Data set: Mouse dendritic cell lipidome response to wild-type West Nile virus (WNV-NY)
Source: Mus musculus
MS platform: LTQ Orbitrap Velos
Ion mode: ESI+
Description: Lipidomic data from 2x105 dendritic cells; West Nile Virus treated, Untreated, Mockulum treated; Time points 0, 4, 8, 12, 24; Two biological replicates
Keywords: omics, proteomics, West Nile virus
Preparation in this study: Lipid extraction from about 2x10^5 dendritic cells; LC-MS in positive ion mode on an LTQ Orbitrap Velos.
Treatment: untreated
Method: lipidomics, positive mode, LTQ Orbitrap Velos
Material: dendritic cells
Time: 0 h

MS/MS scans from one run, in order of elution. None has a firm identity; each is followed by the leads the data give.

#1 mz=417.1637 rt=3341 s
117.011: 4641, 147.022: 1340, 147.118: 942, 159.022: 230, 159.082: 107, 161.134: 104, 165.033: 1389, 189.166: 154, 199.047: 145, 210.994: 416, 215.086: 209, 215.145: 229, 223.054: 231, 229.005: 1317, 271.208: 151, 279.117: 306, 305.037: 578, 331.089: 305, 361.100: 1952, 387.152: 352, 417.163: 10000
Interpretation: [M+H]+ of C19H30O6P2; a weak lead is CC(C)(C)c1ccc(OP2OCC3(COP(O)OC3)CO2)c(C(C)(C)C)c1 or something close to it.
Ranked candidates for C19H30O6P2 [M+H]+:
35% CC(C)(C)c1ccc(OP2OCC3(COP(O)OC3)CO2)c(C(C)(C)C)c1
3% CC(C)(C)c1cccc(C(C)(C)C)c1OP1OCC2(COP(O)OC2)CO1 (in silico)
62% none of these
Peaks:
147.022 C5H8O3P+
147.118 C11H15+
159.022 C6H8O3P+
210.994 C5H9O5P2+
215.086 C10H16O3P+
215.145 C15H19O+
223.054 C11H12O3P+
229.005 C5H11O6P2+
305.037 C11H15O6P2+
331.089 C14H21O5P2+ loss of C5H10O
361.100 C15H23O6P2+ loss of C4H8
387.152 C18H29O5P2+ loss of CH2O
417.163 precursor

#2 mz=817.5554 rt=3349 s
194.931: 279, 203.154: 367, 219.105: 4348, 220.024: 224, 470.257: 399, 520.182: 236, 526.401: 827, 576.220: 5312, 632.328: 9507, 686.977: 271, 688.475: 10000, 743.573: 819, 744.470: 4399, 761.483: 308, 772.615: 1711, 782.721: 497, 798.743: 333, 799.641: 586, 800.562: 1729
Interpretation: Ion formula probably C48H73N4O7+. This ion alone may not settle the call.
Peaks:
219.105 C13H15O3+
744.470 C44H62N3O7+ loss of C4H11N

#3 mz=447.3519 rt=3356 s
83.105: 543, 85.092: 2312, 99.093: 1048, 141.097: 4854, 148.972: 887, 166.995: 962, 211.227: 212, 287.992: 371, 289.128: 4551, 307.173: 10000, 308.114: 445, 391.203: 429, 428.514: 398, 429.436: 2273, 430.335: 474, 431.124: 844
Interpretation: Ion formula probably C28H47O4+. A better scan would help confirm this. Some main peaks are unassigned, so the spectrum may be mixed.

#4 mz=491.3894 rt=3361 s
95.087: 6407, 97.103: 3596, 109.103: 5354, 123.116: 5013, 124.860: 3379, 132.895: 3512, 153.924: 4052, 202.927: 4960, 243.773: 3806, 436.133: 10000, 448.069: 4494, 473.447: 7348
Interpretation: Ion formula probably C29H51N2O4+. A better scan would help confirm this.

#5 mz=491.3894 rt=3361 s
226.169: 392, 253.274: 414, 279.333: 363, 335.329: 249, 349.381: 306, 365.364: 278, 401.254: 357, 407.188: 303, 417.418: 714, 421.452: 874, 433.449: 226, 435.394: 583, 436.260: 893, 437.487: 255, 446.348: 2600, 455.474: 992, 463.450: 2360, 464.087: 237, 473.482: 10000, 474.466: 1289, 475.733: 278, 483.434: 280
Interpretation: Ion formula probably C29H51N2O4+. A better scan would help confirm this. Some main peaks are unassigned, so the spectrum may be mixed.

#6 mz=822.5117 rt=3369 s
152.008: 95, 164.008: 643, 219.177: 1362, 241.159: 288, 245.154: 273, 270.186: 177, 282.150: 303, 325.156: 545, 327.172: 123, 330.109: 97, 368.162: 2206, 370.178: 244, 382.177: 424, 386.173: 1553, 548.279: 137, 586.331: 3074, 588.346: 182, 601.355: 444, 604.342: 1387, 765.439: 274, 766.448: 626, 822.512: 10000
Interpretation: C48H69N3NaO7+; most likely C48H69N3O7 as [M+Na]+. No structure assigned.
Ranked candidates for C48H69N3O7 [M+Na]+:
7% CC(C)(C)c1cc(Cn2c(=O)n(Cc3cc(C(C)(C)C)c(O)c(C(C)(C)C)c3)c(=O)n(Cc3cc(C(C)(C)C)c(O)c(C(C)(C)CO)c3)c2=O)cc(C(C)(C)C)c1O (in silico)
4% CC(C)(C)c1cc(Cn2c(=O)n(Cc3cc(C(C)(C)C)c(O)c(C(C)(C)C)c3)c(=O)n(C(O)c3cc(C(C)(C)C)c(O)c(C(C)(C)C)c3)c2=O)cc(C(C)(C)C)c1O (in silico)
4% CC(C)(C)c1cc(Cn2c(=O)n(Cc3cc(C(C)(C)C)c(O)c(C(C)(C)C)c3)c(=O)n(Cc3cc(C(C)(C)C)c(O)c(C(C)(C)C)c3O)c2=O)cc(C(C)(C)C)c1O (in silico)
85% none of these
Peaks:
164.008 C4H3N3NaO3+
219.177 C15H23O+
766.448 C44H61N3NaO7+ loss of C4H8
822.512 precursor

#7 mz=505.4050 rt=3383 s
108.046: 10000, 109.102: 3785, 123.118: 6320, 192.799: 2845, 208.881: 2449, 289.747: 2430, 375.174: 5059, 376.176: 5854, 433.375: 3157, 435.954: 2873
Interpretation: By mass alone: 123.118 C9H15+, 109.102 C8H13+. No formula scored well. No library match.

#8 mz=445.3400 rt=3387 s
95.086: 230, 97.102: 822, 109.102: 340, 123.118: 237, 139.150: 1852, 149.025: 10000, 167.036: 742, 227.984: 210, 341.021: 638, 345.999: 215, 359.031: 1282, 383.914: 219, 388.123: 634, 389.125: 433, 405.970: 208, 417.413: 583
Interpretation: C28H45O4+; most likely C28H44O4 as [M+H]+. No structure assigned.
Ranked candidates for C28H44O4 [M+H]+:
11% CCCCCCC=CCCOC(=O)c1ccccc1C(=O)OCCCCCCCCCC (in silico)
89% none of these
Peaks:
97.102 C7H13+
139.150 C10H19+
149.025 C8H5O3+
167.036 C8H7O4+

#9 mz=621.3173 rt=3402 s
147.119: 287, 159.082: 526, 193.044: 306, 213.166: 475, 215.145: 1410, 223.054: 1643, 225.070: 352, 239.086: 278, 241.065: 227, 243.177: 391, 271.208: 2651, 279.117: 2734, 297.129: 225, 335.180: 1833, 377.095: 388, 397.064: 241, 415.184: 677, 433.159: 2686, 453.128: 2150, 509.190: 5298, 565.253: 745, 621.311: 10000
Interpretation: Precursor loses C4H8 to 565.253. By mass alone: 147.119 C11H15+. No formula scored well. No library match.

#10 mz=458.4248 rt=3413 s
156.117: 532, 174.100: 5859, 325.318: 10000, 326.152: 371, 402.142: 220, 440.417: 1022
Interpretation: Composition C27H56NO4+; not identified further. A better scan would help confirm this.

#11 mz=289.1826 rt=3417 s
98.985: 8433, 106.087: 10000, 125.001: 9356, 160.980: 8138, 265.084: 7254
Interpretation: Ion formula probably C18H25O3+. A better scan would help confirm this.

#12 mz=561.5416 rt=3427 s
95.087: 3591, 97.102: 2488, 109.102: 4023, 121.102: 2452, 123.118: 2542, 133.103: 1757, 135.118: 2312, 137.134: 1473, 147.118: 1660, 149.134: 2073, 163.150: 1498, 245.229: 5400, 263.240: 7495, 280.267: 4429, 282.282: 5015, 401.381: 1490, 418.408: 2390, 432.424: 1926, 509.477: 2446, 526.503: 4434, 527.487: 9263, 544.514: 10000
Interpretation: C36H69N2O2+; most likely C36H68N2O2 as [M+H]+. No structure assigned.
Peaks:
95.087 C7H11+
97.102 C7H13+
109.102 C8H13+
121.102 C9H13+
123.118 C9H15+
133.103 C10H13+
135.118 C10H15+
137.134 C10H17+
147.118 C11H15+
149.134 C11H17+
163.150 C12H19+
245.229 C18H29+
263.240 C18H31O+
280.267 C18H34NO+
282.282 C18H36NO+
401.381 C28H49O+
418.408 C28H52NO+
432.424 C29H54NO+
526.503 C36H64NO+ loss of H2O + NH3
544.514 C36H66NO2+ loss of NH3

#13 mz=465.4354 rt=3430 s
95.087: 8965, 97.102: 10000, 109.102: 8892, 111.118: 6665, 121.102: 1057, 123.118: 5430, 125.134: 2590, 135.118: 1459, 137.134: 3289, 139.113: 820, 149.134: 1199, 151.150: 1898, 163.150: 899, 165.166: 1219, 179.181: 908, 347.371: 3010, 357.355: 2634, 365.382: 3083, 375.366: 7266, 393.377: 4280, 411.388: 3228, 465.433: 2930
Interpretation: Ion formula probably C30H57O3+.
Peaks:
95.087 C7H11+
97.102 C7H13+
109.102 C8H13+
111.118 C8H15+
121.102 C9H13+
123.118 C9H15+
125.134 C9H17+
135.118 C10H15+
137.134 C10H17+
139.113 C9H15O+
149.134 C11H17+
151.150 C11H19+
163.150 C12H19+
165.166 C12H21+
179.181 C13H23+
347.371 C25H47+
365.382 C25H49O+
375.366 C26H47O+ loss of C4H10O2
393.377 C26H49O2+ loss of C4H8O
411.388 C26H51O3+ loss of C4H6
465.433 precursor

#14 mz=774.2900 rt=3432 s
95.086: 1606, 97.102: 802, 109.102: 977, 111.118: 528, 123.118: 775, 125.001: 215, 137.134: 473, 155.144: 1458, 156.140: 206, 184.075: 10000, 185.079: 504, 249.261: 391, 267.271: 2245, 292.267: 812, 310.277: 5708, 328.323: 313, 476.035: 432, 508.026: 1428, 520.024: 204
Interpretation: By mass alone: 123.118 C9H15+, 111.118 C8H15+, 109.102 C8H13+, 97.102 C7H13+, 95.086 C7H11+. No formula scored well. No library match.

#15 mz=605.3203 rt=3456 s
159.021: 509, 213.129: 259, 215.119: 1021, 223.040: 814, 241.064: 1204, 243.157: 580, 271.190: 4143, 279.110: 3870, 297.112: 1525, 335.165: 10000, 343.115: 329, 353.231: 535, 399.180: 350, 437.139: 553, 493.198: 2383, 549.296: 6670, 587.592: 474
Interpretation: Composition C33H51O6P2+; not identified further. A better scan would help confirm this.

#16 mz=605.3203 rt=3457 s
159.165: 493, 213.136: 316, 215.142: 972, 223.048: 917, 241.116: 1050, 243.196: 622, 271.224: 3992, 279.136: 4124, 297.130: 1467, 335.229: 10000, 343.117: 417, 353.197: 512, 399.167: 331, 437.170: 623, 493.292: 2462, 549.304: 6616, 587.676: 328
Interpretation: Likely Bis (2,4-di-tert-butylphenyl) pentaerythritol diphosphite, CC(C)(C)c1ccc(OP2OCC3(CO2)COP(Oc2ccc(C(C)(C)C)cc2C(C)(C)C)OC3)c(C(C)(C)C)c1 (C33H50O6P2, [M+H]+). Likely class: Benzene and substituted derivatives. A better scan would help confirm this.
Ranked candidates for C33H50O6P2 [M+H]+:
73% Bis (2,4-di-tert-butylphenyl) pentaerythritol diphosphite, CC(C)(C)c1ccc(OP2OCC3(CO2)COP(Oc2ccc(C(C)(C)C)cc2C(C)(C)C)OC3)c(C(C)(C)C)c1
27% none of these
Peaks:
437.170 C22H31O5P2+

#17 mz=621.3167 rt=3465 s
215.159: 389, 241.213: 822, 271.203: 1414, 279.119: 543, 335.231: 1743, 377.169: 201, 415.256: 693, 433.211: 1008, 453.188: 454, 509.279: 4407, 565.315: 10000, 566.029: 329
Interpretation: Composition C33H51O7P2+; not identified further. A better scan would help confirm this.

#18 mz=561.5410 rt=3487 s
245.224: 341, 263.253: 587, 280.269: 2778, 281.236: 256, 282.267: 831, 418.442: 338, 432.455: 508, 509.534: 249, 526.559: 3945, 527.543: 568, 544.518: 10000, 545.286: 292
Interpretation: C36H69N2O2+; most likely C36H68N2O2 as [M+H]+. No structure assigned. A better scan would help confirm this.
Peaks:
263.253 C17H31N2+
280.269 C18H34NO+
544.518 C36H66NO2+ loss of NH3

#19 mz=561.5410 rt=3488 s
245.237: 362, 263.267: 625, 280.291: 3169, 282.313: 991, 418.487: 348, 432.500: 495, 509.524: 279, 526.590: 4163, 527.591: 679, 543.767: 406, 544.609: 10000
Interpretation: Ion formula probably C36H69N2O2+. A better scan would help confirm this. Some main peaks are unassigned, so the spectrum may be mixed.

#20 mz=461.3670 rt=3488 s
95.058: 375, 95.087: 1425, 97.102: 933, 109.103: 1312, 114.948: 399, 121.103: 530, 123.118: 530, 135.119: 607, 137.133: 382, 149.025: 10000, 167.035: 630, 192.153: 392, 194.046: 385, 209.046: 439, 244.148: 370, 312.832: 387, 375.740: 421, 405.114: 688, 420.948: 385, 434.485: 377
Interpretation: C29H49O4+; most likely C29H48O4 as [M+H]+. No structure assigned. Likely class: Benzene and substituted derivatives.
Ranked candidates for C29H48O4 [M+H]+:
19% 1-O-decyl 2-O-undecyl benzene-1,2-dicarboxylate, CCCCCCCCCCCOC(=O)c1ccccc1C(=O)OCCCCCCCCCC
7% 2-henicosoxycarbonylbenzoic acid, CCCCCCCCCCCCCCCCCCCCCOC(=O)c1ccccc1C(=O)O
3% 1-O-decyl 2-O-(9-methyldecyl) benzene-1,2-dicarboxylate, CCCCCCCCCCOC(=O)c1ccccc1C(=O)OCCCCCCCCC(C)C
71% none of these
Peaks:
95.087 C7H11+
97.102 C7H13+
109.103 C8H13+
121.103 C9H13+
123.118 C9H15+
135.119 C10H15+
149.025 C8H5O3+
167.035 C8H7O4+

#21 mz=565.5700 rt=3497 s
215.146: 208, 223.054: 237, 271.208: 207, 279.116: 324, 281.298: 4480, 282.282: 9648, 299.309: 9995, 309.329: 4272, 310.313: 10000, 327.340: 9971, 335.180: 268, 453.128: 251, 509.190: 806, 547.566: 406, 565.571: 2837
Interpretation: Likely N-[2-(hexadecanoylamino)ethyl]octadecanamide, CCCCCCCCCCCCCCCCCC(=O)NCCNC(=O)CCCCCCCCCCCCCCC or a close isomer (C36H72N2O2, [M+H]+).
Ranked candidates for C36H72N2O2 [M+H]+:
72% N-[2-(hexadecanoylamino)ethyl]octadecanamide, CCCCCCCCCCCCCCCCCC(=O)NCCNC(=O)CCCCCCCCCCCCCCC
28% none of these
Peaks:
281.298 C18H37N2+
282.282 C18H36NO+
299.309 C18H39N2O+
309.329 C20H41N2+
310.313 C20H40NO+
327.340 C20H43N2O+
547.566 C36H71N2O+ loss of H2O
565.571 precursor

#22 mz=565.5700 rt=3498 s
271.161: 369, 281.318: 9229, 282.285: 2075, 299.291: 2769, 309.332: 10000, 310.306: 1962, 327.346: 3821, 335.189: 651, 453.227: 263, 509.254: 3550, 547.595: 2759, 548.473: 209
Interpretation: Composition C36H73N2O2+; not identified further. A better scan would help confirm this.
